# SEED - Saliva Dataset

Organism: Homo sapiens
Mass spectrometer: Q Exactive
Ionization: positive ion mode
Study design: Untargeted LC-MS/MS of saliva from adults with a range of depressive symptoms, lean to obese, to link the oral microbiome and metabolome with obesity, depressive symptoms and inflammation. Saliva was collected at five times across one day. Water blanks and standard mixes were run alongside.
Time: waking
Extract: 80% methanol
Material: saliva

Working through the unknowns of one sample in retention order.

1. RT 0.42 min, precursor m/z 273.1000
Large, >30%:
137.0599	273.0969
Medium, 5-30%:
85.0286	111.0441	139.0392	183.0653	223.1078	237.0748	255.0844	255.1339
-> By mass alone: 139.0392 C7H7O3+, 111.0441 C6H7O2+, 85.0286 C4H5O2+.

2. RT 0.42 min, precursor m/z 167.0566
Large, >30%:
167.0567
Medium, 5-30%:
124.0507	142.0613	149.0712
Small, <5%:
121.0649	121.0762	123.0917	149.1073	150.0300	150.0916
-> Likely formula C6H6N4O2 ([M+H]+, ion C6H7N4O2+).

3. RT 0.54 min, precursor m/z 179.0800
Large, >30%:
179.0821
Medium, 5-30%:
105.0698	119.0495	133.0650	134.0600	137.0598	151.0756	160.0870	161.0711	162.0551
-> By mass alone: 105.0698 C8H9+.

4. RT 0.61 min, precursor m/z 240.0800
Large, >30%:
125.0153 [C7H6Cl+]	177.0458	179.0258 [C10H8ClO+ (C2H7NO lost)]	195.0569 [C11H12ClO+ (CH3NO lost)]	205.0411 [C12H10ClO+ (H2O + NH3 lost)]	222.0679 [C12H13ClNO+ (H2O lost)]	240.0794 [C12H15ClNO2+ (precursor)]
Medium, 5-30%:
138.9944 [C7H4ClO+]	151.0302 [C9H8Cl+ (C3H7NO2 lost)]	194.0733 [C11H13ClN+ (CH2O2 lost)]
-> Tentatively Hydroxynorketamine, NC1(c2ccccc2Cl)CCCC(O)C1=O (C12H14ClNO2, [M+H]+).
Candidates for C12H14ClNO2 [M+H]+, with the chance of each: Hydroxynorketamine, NC1(c2ccccc2Cl)CCCC(O)C1=O, p=0.69; 2-amino-2-(2-chlorophenyl)-5-hydroxycyclohexan-1-one, NC1(c2ccccc2Cl)CCC(O)CC1=O, p=0.05; other, p=0.26

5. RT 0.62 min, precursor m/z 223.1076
Large, >30%:
120.0810 [C8H10N+]	177.0549 [C10H9O3+ (CH6N2 lost)]	181.0726	205.0985	223.1085 [C11H15N2O3+ (precursor)]
Medium, 5-30%:
55.0184 [C3H3O+]	125.0234 [C6H5O3+ (C5H10N2 lost)]	149.0600 [C9H9O2+ (C2H6N2O lost)]	153.0548 [C8H9O3+ (C3H6N2 lost)]	205.0497
-> Likely formula C11H14N2O3 ([M+H]+, ion C11H15N2O3+).
Candidates for C11H14N2O3 [M+H]+, with the chance of each: Glycyl-phenylalanine, NCC(=O)NC(Cc1ccccc1)C(=O)O, p=0.17; other, p=0.83

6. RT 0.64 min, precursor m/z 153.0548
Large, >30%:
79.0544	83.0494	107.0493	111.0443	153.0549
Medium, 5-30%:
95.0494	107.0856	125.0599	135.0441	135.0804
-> Losses from the precursor: CO to 125.0599, C2H2O to 111.0443, CH2O2 to 107.0493, C2H2O3 to 79.0544. By mass alone: 125.0599 C7H9O2+, 111.0443 C6H7O2+, 107.0493 C7H7O+, 95.0494 C6H7O+, 83.0494 C5H7O+, 79.0544 C6H7+.

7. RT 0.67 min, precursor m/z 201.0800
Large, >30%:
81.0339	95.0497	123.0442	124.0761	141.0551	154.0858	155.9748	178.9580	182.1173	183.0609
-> By mass alone: 124.0761 C7H10NO+, 95.0497 C6H7O+, 81.0339 C5H5O+.

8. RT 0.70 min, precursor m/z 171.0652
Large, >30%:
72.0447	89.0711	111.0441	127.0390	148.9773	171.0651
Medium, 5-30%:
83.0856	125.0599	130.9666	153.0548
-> Tentative composition C8H11O4+.

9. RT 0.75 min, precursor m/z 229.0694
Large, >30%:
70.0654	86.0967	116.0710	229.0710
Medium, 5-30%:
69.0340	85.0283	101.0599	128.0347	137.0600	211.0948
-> By mass alone: 101.0599 C5H9O2+, 85.0283 C4H5O2+, 70.0654 C4H8N+, 69.0340 C4H5O+.

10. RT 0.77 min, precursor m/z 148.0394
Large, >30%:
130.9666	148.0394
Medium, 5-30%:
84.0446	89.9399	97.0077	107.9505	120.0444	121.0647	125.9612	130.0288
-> Likely formula C8H5NO2 ([M+H]+, ion C8H6NO2+).

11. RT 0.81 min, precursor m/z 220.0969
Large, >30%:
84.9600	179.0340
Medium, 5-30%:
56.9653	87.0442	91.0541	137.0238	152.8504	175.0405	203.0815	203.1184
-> Tentative composition C12H14NO3+. This ion alone may not settle the call. Some main peaks are unassigned, so the spectrum may be mixed.

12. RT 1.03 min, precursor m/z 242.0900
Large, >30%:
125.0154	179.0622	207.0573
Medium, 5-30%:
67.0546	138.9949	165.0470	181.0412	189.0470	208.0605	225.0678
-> Ion formula C11H13N3NaO2+; adduct and structure open. This ion alone may not settle the call. Some main peaks are unassigned, so the spectrum may be mixed.

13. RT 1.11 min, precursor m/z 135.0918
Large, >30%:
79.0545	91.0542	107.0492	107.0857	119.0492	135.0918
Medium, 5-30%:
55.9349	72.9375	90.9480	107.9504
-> Ion formula C8H11N2+; adduct and structure open.

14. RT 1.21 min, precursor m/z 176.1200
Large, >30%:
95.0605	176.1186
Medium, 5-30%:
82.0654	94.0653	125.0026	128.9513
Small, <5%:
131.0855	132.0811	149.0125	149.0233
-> By mass alone: 132.0811 C9H10N+, 131.0855 C10H11+, 95.0605 C5H7N2+, 94.0653 C6H8N+, 82.0654 C5H8N+.

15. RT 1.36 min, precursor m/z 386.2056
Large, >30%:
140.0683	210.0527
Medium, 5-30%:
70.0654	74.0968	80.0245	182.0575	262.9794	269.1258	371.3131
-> Tentative formulas, best first: C19H29N3NaO4+ (86% of fragment height). By mass alone: 80.0245 C3H2N3+, 74.0968 C4H12N+, 70.0654 C4H8N+.

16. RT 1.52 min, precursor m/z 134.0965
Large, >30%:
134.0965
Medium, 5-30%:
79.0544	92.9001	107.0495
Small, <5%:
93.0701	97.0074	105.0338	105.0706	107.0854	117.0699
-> Ion formula C9H12N+; adduct and structure open.

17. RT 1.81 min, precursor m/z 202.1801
Large, >30%:
62.0606 [C2H8NO+]	202.1805 [C11H24NO2+ (precursor)]
Medium, 5-30%:
57.0705 [C4H9+]	102.0914 [C5H12NO+]	123.1169 [C9H15+ (C2H9NO2 lost)]	146.1180 [C7H16NO2+ (C4H8 lost)]
-> [M+H]+ of C11H23NO2, probably 4-Hydroxy-1-(2-hydroxyethyl)-2,2,6,6-tetramethylpiperidine, CC1(C)CC(O)CC(C)(C)N1CCO.
Candidates for C11H23NO2 [M+H]+, with the chance of each: 4-Hydroxy-1-(2-hydroxyethyl)-2,2,6,6-tetramethylpiperidine, CC1(C)CC(O)CC(C)(C)N1CCO, p=0.85; other, p=0.15

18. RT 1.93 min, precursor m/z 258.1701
Large, >30%:
58.0657 [C3H8N+]	123.1171 [C9H15+]	258.1700 [C13H24NO4+ (precursor)]
Medium, 5-30%:
84.9598	102.0914 [C5H12NO+]	140.0683	230.1405
-> Likely formula C13H23NO4 ([M+H]+, ion C13H24NO4+).
Candidates for C13H23NO4 [M+H]+, with the chance of each: 4-oxo-4-(2,2,6,6-tetramethylpiperidin-4-yl)oxybutanoic acid, CC1(C)CC(OC(=O)CCC(=O)O)CC(C)(C)N1, p=0.27; COC(=O)CC(=O)OC1CC(C)(C)NC(C)(C)C1, p=0.08; other, p=0.65

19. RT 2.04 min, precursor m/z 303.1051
Large, >30%:
102.0916	157.0474 [C5H10NaO4+]	303.1064 [C11H20NaO8+ (precursor)]
Medium, 5-30%:
66.0537	79.8876	147.0651 [C6H11O4+]	169.0473 [C6H10NaO4+]	243.0613	269.7610
-> Tentative composition C11H20NaO8+. This ion alone may not settle the call.

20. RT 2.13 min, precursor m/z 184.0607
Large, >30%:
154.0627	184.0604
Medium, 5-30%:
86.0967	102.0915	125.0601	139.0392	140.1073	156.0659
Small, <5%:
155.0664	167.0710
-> Tentative composition C8H10NO4+.

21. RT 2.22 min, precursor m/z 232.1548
Large, >30%:
84.9600	154.1230 [C9H16NO+ (C2H6O3 lost)]	172.1335 [C9H18NO2+ (C2H4O2 lost)]	176.9386	232.1540 [C11H22NO4+ (precursor)]
Medium, 5-30%:
158.9277	194.9486	196.1332 [C11H18NO2+ (2 H2O lost)]	204.9332
Small, <5%:
121.0642 [C8H9O+]
-> Ion formula C11H22NO4+; adduct and structure open. This scan alone may not settle the call.

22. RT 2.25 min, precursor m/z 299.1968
Large, >30%:
299.1953 [C15H27N2O4+ (precursor)]
Medium, 5-30%:
71.0496 [C4H7O+]	85.0285 [C4H5O2+]	128.0706 [C6H10NO2+]	137.0596 [C8H9O2+]	178.8849	245.1663	249.1596 [C14H21N2O2+ (CH6O2 lost)]	263.1761 [C15H23N2O2+ (2 H2O lost)]	281.1854 [C15H25N2O3+ (H2O lost)]
-> Tentative composition C15H27N2O4+.

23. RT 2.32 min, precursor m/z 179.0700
Large, >30%:
91.0544 [C7H7+ (C3H4O3 lost)]	119.0494 [C8H7O+ (C2H4O2 lost)]	137.0597 [C8H9O2+ (C2H2O lost)]	147.0447 [C9H7O2+ (CH4O lost)]	151.0754 [C9H11O2+ (CO lost)]	161.0713	161.1077	174.9852	179.0706 [C10H11O3+ (precursor)]
Medium, 5-30%:
105.0699 [C8H9+ (C2H2O3 lost)]
-> Likely formula C10H10O3 ([M+H]+, ion C10H11O3+).
Candidates for C10H10O3 [M+H]+, with the chance of each: Coniferyl aldehyde, COc1cc(C=CC=O)ccc1O, p=0.07; 3-(3-hydroxy-4-methoxyphenyl)prop-2-enal, COc1ccc(C=CC=O)cc1O, p=0.05; other, p=0.88

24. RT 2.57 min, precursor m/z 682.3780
Large, >30%:
70.0655 [C4H8N+]	227.1034
Medium, 5-30%:
101.0711 [C4H9N2O+]	169.1339 [C9H17N2O+]	197.1284 [C10H17N2O2+]	199.1090 [C9H15N2O3+]	229.1557 [C11H21N2O3+]	355.1607	454.2272 [C15H32N7O9+]	548.9648
-> Likely formula C31H51N7O10 ([M+H]+, ion C31H52N7O10+). Likely class: Carboxylic acids and derivatives.

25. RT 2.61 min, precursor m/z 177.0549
Large, >30%:
177.0548 [C10H9O3+ (precursor)]
Medium, 5-30%:
79.0543 [C6H7+ (C4H2O3 lost)]	89.0599	91.0542 [C7H7+ (C3H2O3 lost)]	119.0493 [C8H7O+ (C2H2O2 lost)]	121.0648 [C8H9O+ (C2O2 lost)]	131.0857	134.0838	149.0596 [C9H9O2+ (CO lost)]
Small, <5%:
159.0803
-> Likely formula C10H8O3 ([M+H]+, ion C10H9O3+).

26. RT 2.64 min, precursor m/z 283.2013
Large, >30%:
283.2010 [C15H27N2O3+ (precursor)]
Medium, 5-30%:
89.0599	247.1807 [C15H23N2O+ (2 H2O lost)]	265.1914 [C15H25N2O2+ (H2O lost)]
Small, <5%:
131.0504	133.0856
-> Likely formula C15H26N2O3 ([M+H]+, ion C15H27N2O3+). This scan alone may not settle the call.
Candidates for C15H26N2O3 [M+H]+, with the chance of each: Cadiamine, OCC1CC(C2CCCC(O)=N2)CN2CCC(O)CC12, p=0.10; other, p=0.90

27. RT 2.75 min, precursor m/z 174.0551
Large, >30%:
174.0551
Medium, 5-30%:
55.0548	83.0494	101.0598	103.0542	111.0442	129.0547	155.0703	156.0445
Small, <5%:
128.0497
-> Ion formula C10H8NO2+; adduct and structure open.

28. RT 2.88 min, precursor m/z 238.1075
Large, >30%:
120.0807 [C8H10N+ phenylalanine immonium]	192.1020 [C11H14NO2+ (CH2O2 lost)]
Medium, 5-30%:
73.0651 [C4H9O+]	84.9599	89.0596 [C4H9O2+]	111.0442 [C6H7O2+]	178.0872 [C10H12NO2+ (C2H4O2 lost)]	215.0588	220.0969 [C12H14NO3+ (H2O lost)]	233.0712
-> [M+H]+ of C12H15NO4, probably N-lactoyl-phenylalanine, CC(O)C(=O)NC(Cc1ccccc1)C(=O)O. Likely class: Carboxylic acids and derivatives.
Candidates for C12H15NO4 [M+H]+, with the chance of each: N-lactoyl-phenylalanine, CC(O)C(=O)NC(Cc1ccccc1)C(=O)O, p=0.71; 3-hydroxypropionyl phenylalanine, O=C(CCO)NC(Cc1ccccc1)C(=O)O, p=0.03; other, p=0.26

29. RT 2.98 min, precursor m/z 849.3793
Large, >30%:
136.0759 [C8H10NO+]
Medium, 5-30%:
101.0712 [C4H9N2O+]	150.0036 [C3H4NO6+]	181.0975 [C9H13N2O2+]	246.1240 [C13H16N3O2+]	292.1299	312.2927	448.7895	614.0415	711.5360
-> Likely formula C41H52N8O12 ([M+H]+, ion C41H53N8O12+). Likely class: Polypeptides. This scan alone may not settle the call.
Candidates for C41H52N8O12 [M+H]+, with the chance of each: CC(O)C(NC(=O)C(Cc1ccc(O)cc1)NC(=O)C(CCC(N)=O)NC(=O)C(CCC(N)=O)NC(=O)C(N)Cc1ccc(O)cc1)C(=O)NC(Cc1ccccc1)C(=O)O (in silico), p=0.15; other, p=0.85

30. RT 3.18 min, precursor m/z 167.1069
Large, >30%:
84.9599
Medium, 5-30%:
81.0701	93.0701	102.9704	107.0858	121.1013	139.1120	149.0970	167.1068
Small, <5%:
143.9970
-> Ion formula C10H15O2+; adduct and structure open. Some main peaks are unassigned, so the spectrum may be mixed.
